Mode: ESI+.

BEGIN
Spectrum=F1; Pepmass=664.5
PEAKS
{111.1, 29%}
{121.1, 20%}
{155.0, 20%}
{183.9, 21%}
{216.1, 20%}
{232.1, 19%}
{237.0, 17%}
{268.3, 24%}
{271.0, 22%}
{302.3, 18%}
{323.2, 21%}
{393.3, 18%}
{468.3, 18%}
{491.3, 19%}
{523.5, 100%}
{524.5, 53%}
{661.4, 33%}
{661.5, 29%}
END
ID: A weak lead: PE 30:0, C35H70NO8P, [M+H]+. Retention time: 2436 s.

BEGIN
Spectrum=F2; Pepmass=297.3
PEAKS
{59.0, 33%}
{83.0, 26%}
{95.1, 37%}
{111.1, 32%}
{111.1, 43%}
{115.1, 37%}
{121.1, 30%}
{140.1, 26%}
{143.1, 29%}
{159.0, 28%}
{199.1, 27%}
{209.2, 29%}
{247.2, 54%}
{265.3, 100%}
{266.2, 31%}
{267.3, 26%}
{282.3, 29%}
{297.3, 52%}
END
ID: Ion formula probably C19H37O2+. Retention time: 2533 s.

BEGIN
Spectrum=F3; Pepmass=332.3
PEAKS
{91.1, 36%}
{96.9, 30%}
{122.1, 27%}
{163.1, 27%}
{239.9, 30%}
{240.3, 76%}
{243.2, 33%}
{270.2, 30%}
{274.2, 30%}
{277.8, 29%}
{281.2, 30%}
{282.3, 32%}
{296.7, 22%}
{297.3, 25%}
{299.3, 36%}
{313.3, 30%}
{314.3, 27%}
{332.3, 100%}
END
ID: Ion formula probably C23H42N+. Retention time: 2552 s.

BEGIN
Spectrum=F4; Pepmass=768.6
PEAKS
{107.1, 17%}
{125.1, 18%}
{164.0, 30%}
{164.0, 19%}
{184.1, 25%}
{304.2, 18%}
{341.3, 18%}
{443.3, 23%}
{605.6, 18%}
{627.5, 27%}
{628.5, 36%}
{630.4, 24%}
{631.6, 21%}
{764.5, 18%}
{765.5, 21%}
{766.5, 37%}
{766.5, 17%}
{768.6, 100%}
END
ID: Ion formula probably C43H79NO8P+. Retention time: 2555 s.

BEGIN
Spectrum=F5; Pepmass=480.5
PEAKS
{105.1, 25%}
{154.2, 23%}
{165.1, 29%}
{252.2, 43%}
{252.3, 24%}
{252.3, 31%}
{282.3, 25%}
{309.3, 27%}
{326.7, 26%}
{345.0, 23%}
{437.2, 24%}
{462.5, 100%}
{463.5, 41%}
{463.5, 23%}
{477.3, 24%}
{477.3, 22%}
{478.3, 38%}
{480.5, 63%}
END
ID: Ion formula probably C31H62NO2+. Retention time: 2611 s.

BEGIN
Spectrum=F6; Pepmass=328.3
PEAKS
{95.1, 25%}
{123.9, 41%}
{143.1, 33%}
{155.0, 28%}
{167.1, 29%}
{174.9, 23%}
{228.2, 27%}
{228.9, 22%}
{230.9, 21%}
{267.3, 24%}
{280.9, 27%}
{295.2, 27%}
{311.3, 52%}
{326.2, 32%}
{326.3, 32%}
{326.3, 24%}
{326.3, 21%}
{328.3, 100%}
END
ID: Ion formula probably C20H42NO2+. Retention time: 2646 s.

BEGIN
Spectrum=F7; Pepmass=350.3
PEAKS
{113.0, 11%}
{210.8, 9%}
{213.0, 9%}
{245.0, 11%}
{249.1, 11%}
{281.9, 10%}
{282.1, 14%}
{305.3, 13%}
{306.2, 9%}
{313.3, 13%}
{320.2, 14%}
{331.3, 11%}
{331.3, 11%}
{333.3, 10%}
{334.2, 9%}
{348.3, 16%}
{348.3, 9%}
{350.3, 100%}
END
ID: Ion formula probably C20H41NNaO2+. This ion alone may not settle the call. Retention time: 2659 s.

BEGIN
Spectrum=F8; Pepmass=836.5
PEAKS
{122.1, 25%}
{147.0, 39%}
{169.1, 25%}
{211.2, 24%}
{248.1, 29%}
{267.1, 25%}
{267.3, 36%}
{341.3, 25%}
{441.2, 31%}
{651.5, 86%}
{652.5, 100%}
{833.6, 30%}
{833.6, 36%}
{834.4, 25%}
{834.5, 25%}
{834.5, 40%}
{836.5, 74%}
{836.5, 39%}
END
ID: Ion formula probably C46H79NO10P+. Retention time: 2678 s.

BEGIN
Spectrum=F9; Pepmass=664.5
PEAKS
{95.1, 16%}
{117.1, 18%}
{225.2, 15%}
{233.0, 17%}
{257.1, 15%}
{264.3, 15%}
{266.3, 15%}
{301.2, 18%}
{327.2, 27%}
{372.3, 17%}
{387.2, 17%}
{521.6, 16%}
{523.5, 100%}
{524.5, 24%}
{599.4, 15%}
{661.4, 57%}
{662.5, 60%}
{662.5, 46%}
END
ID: Probably PE 30:0, C35H70NO8P, as [M+H]+. Retention time: 2696 s.

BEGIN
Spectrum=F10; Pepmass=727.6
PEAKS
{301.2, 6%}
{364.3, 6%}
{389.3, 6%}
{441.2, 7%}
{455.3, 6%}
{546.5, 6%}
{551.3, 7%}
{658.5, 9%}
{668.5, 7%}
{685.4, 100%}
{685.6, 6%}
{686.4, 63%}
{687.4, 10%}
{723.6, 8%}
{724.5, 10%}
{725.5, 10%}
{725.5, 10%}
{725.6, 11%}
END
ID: Ion formula probably C39H81N2NaO6P+. This ion alone may not settle the call. Retention time: 2727 s.

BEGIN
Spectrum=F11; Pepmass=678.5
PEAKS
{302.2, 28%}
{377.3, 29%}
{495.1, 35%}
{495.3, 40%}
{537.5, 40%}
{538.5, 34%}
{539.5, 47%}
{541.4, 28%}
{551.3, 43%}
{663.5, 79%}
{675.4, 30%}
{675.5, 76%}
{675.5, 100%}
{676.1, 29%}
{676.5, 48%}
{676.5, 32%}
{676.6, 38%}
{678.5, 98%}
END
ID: Ion formula probably C36H73NO8P+. A better scan would help confirm this. Retention time: 2775 s.

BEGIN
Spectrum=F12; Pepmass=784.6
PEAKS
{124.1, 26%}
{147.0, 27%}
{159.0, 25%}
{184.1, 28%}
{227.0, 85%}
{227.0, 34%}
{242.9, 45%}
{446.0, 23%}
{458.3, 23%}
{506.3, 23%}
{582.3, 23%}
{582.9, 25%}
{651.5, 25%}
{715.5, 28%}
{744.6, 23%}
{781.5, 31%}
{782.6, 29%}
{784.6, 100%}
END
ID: Ion formula probably C44H83NO8P+. Retention time: 2844 s.

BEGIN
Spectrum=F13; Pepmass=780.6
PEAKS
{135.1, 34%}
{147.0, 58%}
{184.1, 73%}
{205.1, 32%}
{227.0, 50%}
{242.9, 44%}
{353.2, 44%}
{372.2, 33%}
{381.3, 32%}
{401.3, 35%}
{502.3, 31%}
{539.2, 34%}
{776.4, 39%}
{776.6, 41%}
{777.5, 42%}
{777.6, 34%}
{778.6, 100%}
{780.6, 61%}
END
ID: Ion formula probably C44H79NO8P+. Retention time: 2851 s.

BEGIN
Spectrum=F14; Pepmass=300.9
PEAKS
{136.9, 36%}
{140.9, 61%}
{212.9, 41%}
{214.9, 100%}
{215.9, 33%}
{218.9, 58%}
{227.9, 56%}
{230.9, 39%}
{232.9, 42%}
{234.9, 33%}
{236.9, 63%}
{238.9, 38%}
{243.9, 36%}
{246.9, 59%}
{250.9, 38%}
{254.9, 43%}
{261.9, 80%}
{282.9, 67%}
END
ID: Likely inorganic or metal-containing ion. Retention time: 2855 s.

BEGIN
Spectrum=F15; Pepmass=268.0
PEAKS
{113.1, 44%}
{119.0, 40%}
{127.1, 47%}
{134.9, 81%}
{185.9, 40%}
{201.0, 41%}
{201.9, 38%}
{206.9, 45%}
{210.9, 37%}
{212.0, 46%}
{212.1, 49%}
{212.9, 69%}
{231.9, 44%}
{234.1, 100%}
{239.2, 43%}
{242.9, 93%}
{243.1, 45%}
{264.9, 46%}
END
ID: Likely inorganic or metal-containing ion. Retention time: 2912 s.

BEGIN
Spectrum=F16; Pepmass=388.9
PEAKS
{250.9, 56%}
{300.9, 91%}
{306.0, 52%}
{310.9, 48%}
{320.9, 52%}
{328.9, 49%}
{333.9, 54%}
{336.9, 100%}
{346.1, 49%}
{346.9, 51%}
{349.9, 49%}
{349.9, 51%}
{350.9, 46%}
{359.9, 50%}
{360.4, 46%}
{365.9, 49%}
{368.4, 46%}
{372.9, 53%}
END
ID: Likely inorganic or metal-containing ion. Retention time: 2912 s.

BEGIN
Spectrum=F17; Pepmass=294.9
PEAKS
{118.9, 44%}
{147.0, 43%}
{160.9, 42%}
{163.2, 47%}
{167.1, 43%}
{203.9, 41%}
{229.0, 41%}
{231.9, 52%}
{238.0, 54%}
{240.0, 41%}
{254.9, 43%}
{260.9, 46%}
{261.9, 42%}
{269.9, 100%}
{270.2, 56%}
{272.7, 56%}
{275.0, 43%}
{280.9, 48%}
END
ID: Likely inorganic or metal-containing ion. Retention time: 2919 s.

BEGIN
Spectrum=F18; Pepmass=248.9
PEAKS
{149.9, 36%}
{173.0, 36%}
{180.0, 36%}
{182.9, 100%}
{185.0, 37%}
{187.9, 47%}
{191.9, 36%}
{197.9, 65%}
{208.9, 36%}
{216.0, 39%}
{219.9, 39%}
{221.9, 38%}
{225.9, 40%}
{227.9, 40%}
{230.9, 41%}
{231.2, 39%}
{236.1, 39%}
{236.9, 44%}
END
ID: Likely inorganic or metal-containing ion. Retention time: 2935 s.

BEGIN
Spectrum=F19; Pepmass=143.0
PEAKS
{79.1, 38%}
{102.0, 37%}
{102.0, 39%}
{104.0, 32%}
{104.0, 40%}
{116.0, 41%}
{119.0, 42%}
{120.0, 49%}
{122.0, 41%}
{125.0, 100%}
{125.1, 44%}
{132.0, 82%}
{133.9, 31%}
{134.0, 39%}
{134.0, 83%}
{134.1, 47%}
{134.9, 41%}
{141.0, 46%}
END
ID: Likely inorganic or metal-containing ion. Retention time: 2944 s.

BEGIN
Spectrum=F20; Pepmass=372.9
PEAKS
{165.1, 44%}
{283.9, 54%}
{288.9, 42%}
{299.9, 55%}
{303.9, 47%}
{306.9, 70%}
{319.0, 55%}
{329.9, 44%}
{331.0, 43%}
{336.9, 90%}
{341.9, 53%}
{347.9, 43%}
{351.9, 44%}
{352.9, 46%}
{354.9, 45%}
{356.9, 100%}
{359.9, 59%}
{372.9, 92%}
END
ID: Likely inorganic or metal-containing ion. Retention time: 2954 s.

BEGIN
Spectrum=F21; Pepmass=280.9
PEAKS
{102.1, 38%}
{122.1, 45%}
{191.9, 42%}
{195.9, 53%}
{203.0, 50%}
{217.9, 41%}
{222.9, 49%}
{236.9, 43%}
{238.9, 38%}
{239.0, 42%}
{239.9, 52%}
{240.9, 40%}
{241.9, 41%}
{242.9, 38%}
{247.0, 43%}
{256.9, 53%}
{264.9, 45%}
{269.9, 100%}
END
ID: Likely inorganic or metal-containing ion. Retention time: 2963 s.

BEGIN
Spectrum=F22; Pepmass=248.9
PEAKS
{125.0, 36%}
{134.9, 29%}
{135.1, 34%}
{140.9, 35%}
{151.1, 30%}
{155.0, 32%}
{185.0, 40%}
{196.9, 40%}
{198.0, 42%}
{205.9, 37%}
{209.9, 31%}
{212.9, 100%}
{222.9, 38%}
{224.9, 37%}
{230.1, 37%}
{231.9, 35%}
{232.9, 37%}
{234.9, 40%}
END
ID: Likely inorganic or metal-containing ion. Retention time: 2975 s.

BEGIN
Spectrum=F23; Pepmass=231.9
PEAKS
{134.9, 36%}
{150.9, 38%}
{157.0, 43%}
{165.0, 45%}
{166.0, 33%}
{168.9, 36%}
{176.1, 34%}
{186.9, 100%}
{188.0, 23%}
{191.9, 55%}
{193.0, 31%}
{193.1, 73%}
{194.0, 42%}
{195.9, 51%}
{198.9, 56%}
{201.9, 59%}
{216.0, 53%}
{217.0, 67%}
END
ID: Likely inorganic or metal-containing ion. Retention time: 2985 s.

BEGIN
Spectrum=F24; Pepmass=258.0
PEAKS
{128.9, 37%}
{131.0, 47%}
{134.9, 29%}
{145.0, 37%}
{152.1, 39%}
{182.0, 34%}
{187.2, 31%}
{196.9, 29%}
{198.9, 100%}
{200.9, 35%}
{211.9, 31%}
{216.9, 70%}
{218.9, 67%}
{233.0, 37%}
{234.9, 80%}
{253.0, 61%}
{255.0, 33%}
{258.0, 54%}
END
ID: Likely inorganic or metal-containing ion. Retention time: 2997 s.

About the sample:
Sample origin: Mus musculus
MS platform: maXis
Material: feces
Data set: Autism MIA mouse model 20140808
